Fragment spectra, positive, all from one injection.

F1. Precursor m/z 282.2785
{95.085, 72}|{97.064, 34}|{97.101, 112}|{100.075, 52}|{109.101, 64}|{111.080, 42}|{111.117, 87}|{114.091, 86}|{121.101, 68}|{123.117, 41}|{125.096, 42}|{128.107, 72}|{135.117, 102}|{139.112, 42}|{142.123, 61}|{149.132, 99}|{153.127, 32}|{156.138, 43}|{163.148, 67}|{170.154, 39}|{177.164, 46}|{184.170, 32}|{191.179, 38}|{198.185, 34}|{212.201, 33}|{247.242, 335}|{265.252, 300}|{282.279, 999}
Neutral losses: NH3 to 265.252, H2O + NH3 to 247.242. A weak lead: FA 18:1 amide, C18H35NO, [M+H]+. Estimated probability 0.61. It comes off at 32.4 min.

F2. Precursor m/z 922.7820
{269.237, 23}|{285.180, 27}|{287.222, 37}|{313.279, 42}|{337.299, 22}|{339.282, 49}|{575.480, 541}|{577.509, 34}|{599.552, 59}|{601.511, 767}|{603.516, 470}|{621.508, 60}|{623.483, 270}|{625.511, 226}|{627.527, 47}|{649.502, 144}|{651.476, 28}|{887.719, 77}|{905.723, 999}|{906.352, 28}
Main product ions: 621.508 C38H69O6+, 599.552 C44H71+, 575.480 C40H63O2+. The ion is C59H104NO6+. It comes off at 27.1 min.

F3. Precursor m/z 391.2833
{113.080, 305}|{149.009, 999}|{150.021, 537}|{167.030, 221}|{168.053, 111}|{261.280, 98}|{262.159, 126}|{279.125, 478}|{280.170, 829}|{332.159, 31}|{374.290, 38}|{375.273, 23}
Tentative composition C24H39O4+. Much of the strong signal is not assigned to this ion. It comes off at 28.9 min.

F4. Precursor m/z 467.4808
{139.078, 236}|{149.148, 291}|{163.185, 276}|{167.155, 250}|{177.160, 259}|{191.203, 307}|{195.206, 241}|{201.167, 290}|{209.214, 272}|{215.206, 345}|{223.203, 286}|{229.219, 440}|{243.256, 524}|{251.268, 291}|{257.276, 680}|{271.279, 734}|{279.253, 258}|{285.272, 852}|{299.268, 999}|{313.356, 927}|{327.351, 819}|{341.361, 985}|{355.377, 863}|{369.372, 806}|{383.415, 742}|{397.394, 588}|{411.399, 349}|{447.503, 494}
Tentative composition C31H63O2+. A better scan would help confirm this. Much of the strong signal is not assigned to this ion. It comes off at 25.5 min.

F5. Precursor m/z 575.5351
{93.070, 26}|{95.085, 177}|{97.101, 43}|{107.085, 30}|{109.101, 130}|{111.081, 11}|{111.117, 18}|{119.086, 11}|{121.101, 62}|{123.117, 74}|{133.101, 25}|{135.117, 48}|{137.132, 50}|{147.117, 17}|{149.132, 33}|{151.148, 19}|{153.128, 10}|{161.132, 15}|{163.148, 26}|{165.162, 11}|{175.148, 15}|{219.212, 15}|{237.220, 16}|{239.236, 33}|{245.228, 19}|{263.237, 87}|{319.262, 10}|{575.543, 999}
Small ions: 123.117 C9H15+, 109.101 C8H13+, 95.085 C7H11+. Candidate ion formulas, none certain: C33H71N2O5+ (score 0.11, explains 90%). It comes off at 25.9 min.

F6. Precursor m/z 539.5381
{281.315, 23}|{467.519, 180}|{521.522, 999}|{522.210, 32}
Tentative composition C35H71O3+. It comes off at 25.5 min.

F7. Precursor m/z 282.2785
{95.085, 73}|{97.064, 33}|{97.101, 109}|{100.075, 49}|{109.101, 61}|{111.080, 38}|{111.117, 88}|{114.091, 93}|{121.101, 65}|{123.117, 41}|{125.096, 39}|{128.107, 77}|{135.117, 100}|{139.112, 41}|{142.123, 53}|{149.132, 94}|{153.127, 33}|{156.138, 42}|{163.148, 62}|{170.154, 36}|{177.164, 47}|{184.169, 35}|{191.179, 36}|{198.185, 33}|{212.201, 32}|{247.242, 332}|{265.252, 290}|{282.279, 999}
Neutral losses: NH3 to 265.252, H2O + NH3 to 247.242. A weak lead: FA 18:1 amide, C18H35NO, [M+H]+. Estimated probability 0.61. It comes off at 33.5 min.

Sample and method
Sample origin: Homo sapiens
Study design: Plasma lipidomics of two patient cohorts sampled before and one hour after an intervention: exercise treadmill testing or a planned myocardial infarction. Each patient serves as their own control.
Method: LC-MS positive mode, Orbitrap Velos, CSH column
Extract: modified Folch chloroform/methanol
Material: plasma
Title: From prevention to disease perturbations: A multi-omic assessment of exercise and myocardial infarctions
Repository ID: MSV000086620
